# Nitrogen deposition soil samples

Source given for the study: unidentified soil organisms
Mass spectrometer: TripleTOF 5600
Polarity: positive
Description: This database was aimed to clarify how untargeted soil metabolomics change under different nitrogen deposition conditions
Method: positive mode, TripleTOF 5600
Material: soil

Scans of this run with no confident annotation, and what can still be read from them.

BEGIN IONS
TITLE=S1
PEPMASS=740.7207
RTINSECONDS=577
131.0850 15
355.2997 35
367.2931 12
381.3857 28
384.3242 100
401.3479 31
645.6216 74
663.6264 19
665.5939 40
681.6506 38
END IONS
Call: Mass differences fit C3H9N to 681.6506.

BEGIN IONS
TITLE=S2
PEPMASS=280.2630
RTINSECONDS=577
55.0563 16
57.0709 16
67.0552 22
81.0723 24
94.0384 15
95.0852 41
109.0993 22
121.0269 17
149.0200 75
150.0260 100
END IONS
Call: The ion is C18H34NO+. A better scan would help confirm this. Some main peaks are unassigned, so the spectrum may be mixed.

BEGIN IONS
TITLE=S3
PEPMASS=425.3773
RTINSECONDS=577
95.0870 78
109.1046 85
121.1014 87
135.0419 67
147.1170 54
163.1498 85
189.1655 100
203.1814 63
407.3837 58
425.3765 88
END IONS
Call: The ion is C30H49O+.
